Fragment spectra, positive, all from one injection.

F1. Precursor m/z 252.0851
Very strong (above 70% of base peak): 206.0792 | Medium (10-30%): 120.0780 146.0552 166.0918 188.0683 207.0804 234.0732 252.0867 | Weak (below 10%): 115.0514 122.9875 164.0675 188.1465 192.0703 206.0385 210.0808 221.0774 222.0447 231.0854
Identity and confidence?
C12H14NO5+; most likely C12H13NO5 as [M+H]+. No structure assigned. A better scan would help confirm this. Confidence 0.83. RT = 2.0 min.
Peaks: 188.0683: C11H10NO2+ (CH2O2 + H2O lost); 206.0792: C11H12NO3+ (CH2O2 lost); 234.0732: C12H12NO4+ (H2O lost); 252.0867: C12H14NO5+ (precursor)
Possible structures for C12H13NO5 [M+H]+ (probability): n-carboxyacetyl-d-phenylalanine, O=C(O)CC(=O)NC(Cc1ccccc1)C(=O)O 9%; 2-[(2-methoxy-2-oxoacetyl)amino]-3-phenylpropanoic acid, COC(=O)C(=O)NC(Cc1ccccc1)C(=O)O (in silico) 4%; not listed 87%

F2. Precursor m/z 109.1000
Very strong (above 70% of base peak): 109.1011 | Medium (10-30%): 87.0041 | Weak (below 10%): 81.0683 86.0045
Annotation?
Ion formula C8H13+; adduct and structure open. A better scan would help confirm this. RT = 2.0 min

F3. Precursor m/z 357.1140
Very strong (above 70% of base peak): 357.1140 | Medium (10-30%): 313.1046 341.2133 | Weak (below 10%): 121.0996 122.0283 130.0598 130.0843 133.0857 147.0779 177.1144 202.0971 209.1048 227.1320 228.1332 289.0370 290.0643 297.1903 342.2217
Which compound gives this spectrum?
Tentative composition C14H22NaO9+. Another ion of the same compound would help confirm this. RT = 2.0 min

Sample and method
Organism or sample type: Citrus sinensis
Instrument: maXis 4G
Sample: extract: ethanol (100%); material: leaf
Dataset: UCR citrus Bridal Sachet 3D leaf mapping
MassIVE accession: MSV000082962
